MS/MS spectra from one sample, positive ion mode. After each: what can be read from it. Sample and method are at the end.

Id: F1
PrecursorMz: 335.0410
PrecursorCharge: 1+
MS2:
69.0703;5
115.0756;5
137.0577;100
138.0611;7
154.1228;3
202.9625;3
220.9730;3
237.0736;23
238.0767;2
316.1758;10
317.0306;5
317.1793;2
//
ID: C10H16NaO9S+; most likely C10H16O9S as [M+Na]+. No structure assigned. tR 59 s.
Annotated peaks: 69.0703 C5H9+; 115.0756 C6H11O2+; 137.0577 C6H10NaO2+ (loss of C4H6O7S); 237.0736 C10H14NaO5+ (loss of H2O4S); 317.0306 C10H14NaO8S+ (loss of H2O)

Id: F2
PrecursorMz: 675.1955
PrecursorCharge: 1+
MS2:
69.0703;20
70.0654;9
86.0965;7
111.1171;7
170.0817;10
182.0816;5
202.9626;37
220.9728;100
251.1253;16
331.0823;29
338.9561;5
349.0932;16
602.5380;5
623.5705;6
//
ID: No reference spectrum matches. No confident formula. Fragments with one fitting formula: 170.0817 C8H12NO3+, 111.1171 C8H15+, 86.0965 C5H12N+, 70.0654 C4H8N+, 69.0703 C5H9+. tR 148 s.

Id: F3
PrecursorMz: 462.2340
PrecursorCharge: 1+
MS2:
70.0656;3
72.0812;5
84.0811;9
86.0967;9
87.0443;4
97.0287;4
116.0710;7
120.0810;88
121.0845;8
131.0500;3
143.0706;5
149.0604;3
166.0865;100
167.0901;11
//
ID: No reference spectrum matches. No confident formula. Fragments with one fitting formula: 143.0706 C7H11O3+, 120.0810 C8H10N+, 116.0710 C5H10NO2+, 86.0967 C5H12N+, 84.0811 C5H10N+. Possible markers: 120.0810 (phenylalanine immonium). tR 33 s.

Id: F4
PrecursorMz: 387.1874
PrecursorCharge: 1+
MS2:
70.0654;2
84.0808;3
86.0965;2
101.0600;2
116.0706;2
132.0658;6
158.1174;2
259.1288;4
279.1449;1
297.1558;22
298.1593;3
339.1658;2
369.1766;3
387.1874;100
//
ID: Tentative composition C16H27N4O7+. tR 129 s.
Annotated peaks: 70.0654 C4H8N+; 84.0808 C5H10N+; 86.0965 C5H12N+; 101.0600 C5H9O2+; 116.0706 C5H10NO2+; 132.0658 C5H10NO3+; 158.1174 C8H16NO2+; 259.1288 C11H19N2O5+ (loss of C5H8N2O2); 297.1558 C13H21N4O4+ (loss of C3H6O3); 339.1658 C15H23N4O5+ (loss of CH4O2); 369.1766 C16H25N4O6+ (loss of H2O); 387.1874 precursor

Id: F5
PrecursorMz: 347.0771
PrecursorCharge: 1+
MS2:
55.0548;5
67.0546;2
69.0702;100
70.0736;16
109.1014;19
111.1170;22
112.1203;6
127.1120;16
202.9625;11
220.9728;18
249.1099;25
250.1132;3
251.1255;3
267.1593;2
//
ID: C12H20NaO8S+; most likely C12H20O8S as [M+Na]+. No structure assigned. tR 146 s.
Annotated peaks: 55.0548 C4H7+; 69.0702 C5H9+; 109.1014 C8H13+; 111.1170 C8H15+; 127.1120 C8H15O+; 202.9625 C4H4NaO6S+ (loss of C8H16O2); 220.9728 C4H6NaO7S+ (loss of C8H14O); 249.1099 C12H18NaO4+ (loss of H2O4S)

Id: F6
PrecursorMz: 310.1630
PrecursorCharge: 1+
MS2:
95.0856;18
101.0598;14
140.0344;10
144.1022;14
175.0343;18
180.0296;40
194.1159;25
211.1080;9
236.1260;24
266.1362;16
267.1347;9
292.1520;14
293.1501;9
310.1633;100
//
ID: C14H25NNaO5+; most likely C14H25NO5 as [M+Na]+. No structure assigned. A better scan would help confirm this. tR 87 s.
Annotated peaks: 95.0856 C7H11+; 101.0598 C5H9O2+; 140.0344 C6H6NO3+ (loss of C8H19NaO2); 144.1022 C7H14NO2+ (loss of C7H11NaO3); 194.1159 C9H17NNaO2+ (loss of C5H8O3); 236.1260 C11H19NNaO3+ (loss of C3H6O2); 266.1362 C12H21NNaO4+ (loss of C2H4O); 292.1520 C14H23NNaO4+ (loss of H2O); 310.1633 precursor

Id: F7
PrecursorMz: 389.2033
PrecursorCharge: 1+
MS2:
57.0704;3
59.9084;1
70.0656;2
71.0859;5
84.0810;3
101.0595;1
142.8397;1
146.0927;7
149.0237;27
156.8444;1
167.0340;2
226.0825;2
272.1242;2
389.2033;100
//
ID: C16H29N4O7+; most likely C16H28N4O7 as [M+H]+. No structure assigned. A better scan would help confirm this. tR 55 s.
Structure candidates for C16H28N4O7 [M+H]+, most likely first: Glu-Gln-Leu, CC(C)CC(NC(=O)C(CCC(N)=O)NC(=O)C(N)CCC(=O)O)C(=O)O (0.16); Gln-Glu-Leu, CC(C)CC(NC(=O)C(CCC(=O)O)NC(=O)C(N)CCC(N)=O)C(=O)O (0.06); Glu-Gln-Ile, CCC(C)C(NC(=O)C(CCC(N)=O)NC(=O)C(N)CCC(=O)O)C(=O)O (0.03); other (0.75)
Annotated peaks: 57.0704 C4H9+; 70.0656 C4H8N+; 71.0859 C5H11+; 84.0810 C5H10N+; 101.0595 C5H9O2+; 146.0927 C5H12N3O2+; 149.0237 C8H5O3+; 167.0340 C8H7O4+; 226.0825 C9H12N3O4+ (loss of C7H17NO3); 272.1242 C11H18N3O5+ (loss of C5H11NO2); 389.2033 precursor

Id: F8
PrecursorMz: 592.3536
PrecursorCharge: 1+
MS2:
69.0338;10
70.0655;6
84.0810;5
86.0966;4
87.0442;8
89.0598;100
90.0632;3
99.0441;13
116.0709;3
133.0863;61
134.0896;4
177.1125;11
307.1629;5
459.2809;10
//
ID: C25H54NO14+; most likely C25H50O14 as [M+NH4]+. No structure assigned. Class: Carboxylic acids and derivatives. tR 158 s.
Structure candidates for C25H50O14 [M+NH4]+, most likely first: O=C(O)CCOCCOCCOCCOCCOCCOCCOCCOCCOCCOCCOCCO (0.13); O=COCCOCCOCCOCCOCCOCCOCCOCCOCCOCCOCCOCCO (in silico) (0.12); COC(=O)COCCOCCOCCOCCOCCOCCOCCOCCOCCOCCOCCO (0.09); other (0.66)
Annotated peaks: 69.0338 C4H5O+; 87.0442 C4H7O2+; 89.0598 C4H9O2+; 99.0441 C5H7O2+; 133.0863 C6H13O3+; 177.1125 C8H17O4+; 459.2809 C20H43O11+ (loss of C5H11NO3)

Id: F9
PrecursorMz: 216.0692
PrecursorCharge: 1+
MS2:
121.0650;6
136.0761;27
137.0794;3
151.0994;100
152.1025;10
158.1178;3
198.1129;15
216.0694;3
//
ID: C9H14NO3S+; most likely C9H13NO3S as [M+H]+. No structure assigned. tR 56 s.
Structure candidates for C9H13NO3S [M+H]+, most likely first: (4-methoxy-3,5-dimethyl-2-pyridinyl)methanesulfinic acid, COc1c(C)cnc(CS(=O)O)c1C (0.10); other (0.90)
Annotated peaks: 121.0650 C8H9O+ (loss of CH5NO2S); 136.0761 C8H10NO+ (loss of CH4O2S); 151.0994 C9H13NO+•; 216.0694 precursor

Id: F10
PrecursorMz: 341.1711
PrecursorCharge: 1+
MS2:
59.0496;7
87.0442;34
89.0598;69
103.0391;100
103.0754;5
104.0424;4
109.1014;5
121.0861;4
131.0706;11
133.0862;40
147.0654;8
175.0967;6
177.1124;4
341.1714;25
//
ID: C16H25N2O6+; most likely C16H24N2O6 as [M+H]+. No structure assigned. A better scan would help confirm this. tR 136 s.
Annotated peaks: 59.0496 C3H7O+; 87.0442 C4H7O2+; 89.0598 C4H9O2+; 103.0391 C4H7O3+; 103.0754 C5H11O2+; 109.1014 C8H13+; 131.0706 C6H11O3+; 133.0862 C6H13O3+; 147.0654 C6H11O4+ (loss of C10H14N2O2); 175.0967 C8H15O4+ (loss of C8H10N2O2); 341.1714 precursor

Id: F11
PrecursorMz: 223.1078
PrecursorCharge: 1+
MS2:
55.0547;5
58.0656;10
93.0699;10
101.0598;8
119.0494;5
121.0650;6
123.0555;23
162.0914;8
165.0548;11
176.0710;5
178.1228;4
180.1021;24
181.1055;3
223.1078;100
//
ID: [M]+ of C11H15N2O3; a weak lead is 5-(3-carbamoylpyridin-1-ium-1-yl)pentanoic acid, NC(=O)c1ccc[n+](CCCCC(=O)O)c1 or something close to it. tR 125 s.
Structure candidates for C11H15N2O3 [M]+, most likely first: 5-(3-carbamoylpyridin-1-ium-1-yl)pentanoic acid, NC(=O)c1ccc[n+](CCCCC(=O)O)c1 (0.36); 5-(4-carbamoylpyridin-1-ium-1-yl)pentanoic acid, NC(=O)c1cc[n+](CCCCC(=O)O)cc1 (0.08); other (0.56)
Annotated peaks: 55.0547 C4H7+ (loss of C7H8N2O3); 58.0656 C3H8N+ (loss of C8H7NO3); 93.0699 C7H9+ (loss of C4H6N2O3); 101.0598 C5H9O2+ (loss of C6H6N2O); 119.0494 C8H7O+ (loss of C3H8N2O2); 121.0650 C8H9O+ (loss of C3H6N2O2); 123.0555 C6H7N2O+ (loss of C5H8O2); 162.0914 C10H12NO+ (loss of CH3NO2); 165.0548 C9H9O3+ (loss of C2H6N2); 176.0710 C10H10NO2+ (loss of CH5NO); 180.1021 C10H14NO2+ (loss of HNCO); 223.1078 precursor

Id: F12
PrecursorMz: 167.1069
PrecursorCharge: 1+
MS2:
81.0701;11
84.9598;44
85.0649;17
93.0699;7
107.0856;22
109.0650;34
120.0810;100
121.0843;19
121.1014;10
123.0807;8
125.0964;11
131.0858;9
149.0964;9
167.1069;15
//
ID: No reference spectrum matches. No confident formula. Neutral losses: C2H2O to 125.0964, CH2O2 to 121.1014, C2H4O2 to 107.0856. Fragments with one fitting formula: 149.0964 C10H13O+, 125.0964 C8H13O+, 123.0807 C8H11O+, 121.1014 C9H13+, 120.0810 C8H10N+, 109.0650 C7H9O+, 107.0856 C8H11+, 93.0699 C7H9+, 85.0649 C5H9O+, 81.0701 C6H9+. Possible markers: 120.0810 (phenylalanine immonium). tR 30 s.

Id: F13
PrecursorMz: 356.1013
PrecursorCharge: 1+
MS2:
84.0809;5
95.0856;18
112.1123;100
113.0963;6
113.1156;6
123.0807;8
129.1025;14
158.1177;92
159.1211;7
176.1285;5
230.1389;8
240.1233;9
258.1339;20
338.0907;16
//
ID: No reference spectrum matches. Ranked ion formulas (unconfirmed): C12H22NO9S+ (score 0.87, explains 84%); C15H19ClN3O5+ (score 0.10, explains 79%). Under C12H22NO9S+: peaks explained: 338.0907 C12H20NO8S+, 258.1339 C12H20NO5+, 230.1389 C11H20NO4+, 176.1285 C8H18NO3+, 158.1177 C8H16NO2+, 123.0807 C8H11O+, 113.0963 C7H13O+, 112.1123 C7H14N+, 95.0856 C7H11+, 84.0809 C5H10N+. Neutral losses: H2O to 338.0907. tR 37 s.

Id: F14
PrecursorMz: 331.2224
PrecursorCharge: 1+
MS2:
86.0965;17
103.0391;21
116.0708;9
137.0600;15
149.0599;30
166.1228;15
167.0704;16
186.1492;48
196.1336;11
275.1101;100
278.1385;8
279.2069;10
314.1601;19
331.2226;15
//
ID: C16H31N2O5+; most likely C16H30N2O5 as [M+H]+. No structure assigned. A better scan would help confirm this. tR 124 s.
Annotated peaks: 86.0965 C5H12N+; 103.0391 C4H7O3+; 116.0708 C5H10NO2+; 137.0600 C8H9O2+ (loss of C8H22N2O3); 149.0599 C9H9O2+ (loss of C7H22N2O3); 166.1228 C10H16NO+ (loss of C6H15NO4); 167.0704 C9H11O3+ (loss of C7H20N2O2); 186.1492 C10H20NO2+ (loss of C6H11NO3); 196.1336 C11H18NO2+ (loss of C5H13NO3); 331.2226 precursor

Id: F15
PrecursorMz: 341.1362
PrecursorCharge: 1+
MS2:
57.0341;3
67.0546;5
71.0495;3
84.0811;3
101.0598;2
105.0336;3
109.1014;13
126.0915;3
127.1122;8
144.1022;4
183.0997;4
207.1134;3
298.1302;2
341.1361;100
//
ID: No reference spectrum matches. No confident formula. Neutral losses: HNCO to 298.1302. Fragments with one fitting formula: 144.1022 C7H14NO2+, 127.1122 C8H15O+, 126.0915 C7H12NO+, 109.1014 C8H13+, 101.0598 C5H9O2+, 84.0811 C5H10N+, 71.0495 C4H7O+, 67.0546 C5H7+, 57.0341 C3H5O+. Possible markers: 84.0811 (lysine or pipecolate immonium). tR 59 s.

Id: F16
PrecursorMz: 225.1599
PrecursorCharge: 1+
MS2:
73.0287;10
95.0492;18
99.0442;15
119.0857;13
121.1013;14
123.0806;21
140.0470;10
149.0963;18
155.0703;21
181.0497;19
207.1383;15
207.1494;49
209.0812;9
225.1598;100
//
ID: Tentative composition C12H21N2O2+. tR 145 s.
Annotated peaks: 73.0287 C3H5O2+ (loss of C9H16N2); 95.0492 C6H7O+ (loss of C6H14N2O); 99.0442 C5H7O2+ (loss of C7H14N2); 119.0857 C9H11+ (loss of C3H10N2O2); 121.1013 C9H13+ (loss of C3H8N2O2); 123.0806 C8H11O+ (loss of C4H10N2O); 149.0963 C10H13O+ (loss of C2H8N2O); 207.1494 C12H19N2O+ (loss of H2O); 225.1598 precursor

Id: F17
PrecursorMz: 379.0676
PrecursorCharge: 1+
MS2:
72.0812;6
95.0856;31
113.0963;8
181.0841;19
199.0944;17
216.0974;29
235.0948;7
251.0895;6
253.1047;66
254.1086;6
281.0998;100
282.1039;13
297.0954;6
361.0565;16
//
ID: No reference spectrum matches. Ranked ion formulas (unconfirmed): C12H20NaO10S+ (score 0.13, explains 74%). Neutral losses: H2O to 361.0565. Fragments with one fitting formula: 113.0963 C7H13O+, 95.0856 C7H11+, 72.0812 C4H10N+. tR 87 s.

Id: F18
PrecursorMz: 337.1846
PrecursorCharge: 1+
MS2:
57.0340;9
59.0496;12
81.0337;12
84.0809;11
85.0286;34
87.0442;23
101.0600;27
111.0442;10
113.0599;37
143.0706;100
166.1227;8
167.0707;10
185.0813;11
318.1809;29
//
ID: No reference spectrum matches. No confident formula. Fragments with one fitting formula: 166.1227 C10H16NO+, 143.0706 C7H11O3+, 113.0599 C6H9O2+, 111.0442 C6H7O2+, 101.0600 C5H9O2+, 87.0442 C4H7O2+, 85.0286 C4H5O2+, 84.0809 C5H10N+, 81.0337 C5H5O+, 59.0496 C3H7O+, 57.0340 C3H5O+. tR 96 s.

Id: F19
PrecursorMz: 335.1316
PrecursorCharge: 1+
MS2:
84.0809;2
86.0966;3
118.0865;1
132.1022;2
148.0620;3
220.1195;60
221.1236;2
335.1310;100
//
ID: The ion is C12H24NaO9+. Another ion of the same compound would help confirm this. tR 25 s.

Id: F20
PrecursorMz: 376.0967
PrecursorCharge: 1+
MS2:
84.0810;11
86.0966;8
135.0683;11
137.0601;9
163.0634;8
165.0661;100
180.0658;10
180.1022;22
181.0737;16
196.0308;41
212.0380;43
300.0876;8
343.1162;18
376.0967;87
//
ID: C17H18N3O5S+; most likely C17H17N3O5S as [M+H]+. No structure assigned. Class: Benzimidazoles. tR 132 s.
Annotated peaks: 84.0810 C5H10N+; 86.0966 C5H12N+; 135.0683 C8H9NO+•; 137.0601 C8H9O2+; 165.0661 C8H9N2O2+; 180.0658 C9H10NO3+ (loss of C8H8N2O2S); 180.1022 C10H14NO2+ (loss of C7H4N2O3S); 181.0737 C9H11NO3+•; 212.0380 C9H10NO3S+ (loss of C8H8N2O2); 300.0876 C16H14NO5+ (loss of CH4N2S); 343.1162 C17H17N3O5+•; 376.0967 precursor

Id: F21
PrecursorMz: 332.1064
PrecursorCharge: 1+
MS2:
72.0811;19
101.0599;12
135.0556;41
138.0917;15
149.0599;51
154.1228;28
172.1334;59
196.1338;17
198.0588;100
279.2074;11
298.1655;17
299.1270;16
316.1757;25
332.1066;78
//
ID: [M+H]+ of C16H17N3O3S, probably COc1c(C)cnc(CS(=O)c2nc3ccc(O)cc3[nH]2)c1C. Class: Benzimidazoles. tR 140 s.
Structure candidates for C16H17N3O3S [M+H]+, most likely first: COc1c(C)cnc(CS(=O)c2nc3ccc(O)cc3[nH]2)c1C (0.72); other (0.28)
Annotated peaks: 72.0811 C4H10N+; 101.0599 C5H9O2+; 135.0556 C7H7N2O+ (piece *c1nc2ccc(O)cc2[nH]1); 138.0917 C8H12NO+ (piece *c1ncc(C)c(OC)c1C); 149.0599 C9H9O2+ (loss of C7H9N3OS); 198.0588 C9H12NO2S+ (piece *S(=O)Cc1ncc(C)c(OC)c1C); 299.1270 C16H17N3O3+•; 332.1066 precursor

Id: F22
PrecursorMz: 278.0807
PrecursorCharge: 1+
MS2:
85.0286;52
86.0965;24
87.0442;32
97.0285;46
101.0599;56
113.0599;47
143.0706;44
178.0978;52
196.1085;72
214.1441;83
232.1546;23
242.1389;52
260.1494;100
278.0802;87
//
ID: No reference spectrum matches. No confident formula. Fragments with one fitting formula: 143.0706 C7H11O3+, 113.0599 C6H9O2+, 101.0599 C5H9O2+, 97.0285 C5H5O2+, 87.0442 C4H7O2+, 86.0965 C5H12N+, 85.0286 C4H5O2+. Possible markers: 86.0965 (leucine or isoleucine immonium). tR 28 s.

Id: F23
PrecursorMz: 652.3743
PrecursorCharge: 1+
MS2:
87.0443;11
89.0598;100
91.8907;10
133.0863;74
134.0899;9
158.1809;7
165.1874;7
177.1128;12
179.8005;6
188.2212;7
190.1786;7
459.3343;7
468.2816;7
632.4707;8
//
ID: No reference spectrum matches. No confident formula. Fragments with one fitting formula: 133.0863 C6H13O3+, 89.0598 C4H9O2+, 87.0443 C4H7O2+. Possible markers: 133.0863 (polyethylene glycol unit), 89.0598 (polyethylene glycol unit). tR 159 s.

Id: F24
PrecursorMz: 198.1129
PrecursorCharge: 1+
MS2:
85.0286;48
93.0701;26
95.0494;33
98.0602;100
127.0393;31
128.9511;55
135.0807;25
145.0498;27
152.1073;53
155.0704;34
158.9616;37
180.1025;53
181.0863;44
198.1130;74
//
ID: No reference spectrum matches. No confident formula. Neutral losses: NH3 to 181.0863, H2O to 180.1025, CH2O2 to 152.1073. Fragments with one fitting formula: 155.0704 C8H11O3+, 152.1073 C9H14NO+, 135.0807 C9H11O+, 127.0393 C6H7O3+, 98.0602 C5H8NO+, 95.0494 C6H7O+, 93.0701 C7H9+, 85.0286 C4H5O2+. tR 94 s.

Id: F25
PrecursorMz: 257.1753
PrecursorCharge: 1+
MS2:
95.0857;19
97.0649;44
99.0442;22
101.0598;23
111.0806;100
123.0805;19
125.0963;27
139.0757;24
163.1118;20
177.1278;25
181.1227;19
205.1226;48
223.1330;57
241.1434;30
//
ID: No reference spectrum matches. No confident formula. Fragments with one fitting formula: 125.0963 C8H13O+, 123.0805 C8H11O+, 111.0806 C7H11O+, 101.0598 C5H9O2+, 99.0442 C5H7O2+, 97.0649 C6H9O+, 95.0857 C7H11+. tR 152 s.

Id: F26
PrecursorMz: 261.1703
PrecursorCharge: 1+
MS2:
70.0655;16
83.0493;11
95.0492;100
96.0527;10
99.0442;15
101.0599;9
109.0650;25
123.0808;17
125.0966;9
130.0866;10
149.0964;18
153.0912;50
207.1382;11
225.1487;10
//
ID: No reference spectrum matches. No confident formula. Neutral losses: 2 H2O to 225.1487, 3 H2O to 207.1382. Fragments with one fitting formula: 125.0966 C8H13O+, 101.0599 C5H9O2+, 99.0442 C5H7O2+, 83.0493 C5H7O+, 70.0655 C4H8N+. Possible markers: 70.0655 (proline immonium). tR 90 s.

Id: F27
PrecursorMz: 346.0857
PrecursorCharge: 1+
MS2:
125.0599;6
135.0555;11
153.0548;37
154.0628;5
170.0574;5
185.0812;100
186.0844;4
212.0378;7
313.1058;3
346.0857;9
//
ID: C16H16N3O4S+; most likely C16H15N3O4S as [M+H]+. No structure assigned. tR 127 s.

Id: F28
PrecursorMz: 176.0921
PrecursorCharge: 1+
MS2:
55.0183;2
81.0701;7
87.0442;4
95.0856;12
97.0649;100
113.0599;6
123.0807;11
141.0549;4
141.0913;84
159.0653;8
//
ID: The ion is C7H14NO4+. tR 43 s.

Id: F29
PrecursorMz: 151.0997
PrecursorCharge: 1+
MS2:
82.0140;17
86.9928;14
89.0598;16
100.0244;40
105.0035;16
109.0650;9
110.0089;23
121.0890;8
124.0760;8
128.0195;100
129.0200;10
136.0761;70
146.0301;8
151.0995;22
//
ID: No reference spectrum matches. No confident formula. Fragments with one fitting formula: 136.0761 C8H10NO+, 124.0760 C7H10NO+, 109.0650 C7H9O+. Possible markers: 136.0761 (tyrosine immonium). tR 55 s.

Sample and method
Species: Homo sapiens
Instrument: Q Exactive
Study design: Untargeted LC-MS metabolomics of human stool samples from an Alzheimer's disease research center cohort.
Material: stool
Study: U19 Stanford ADRC Samples
Tags: metabolomics, stool samples
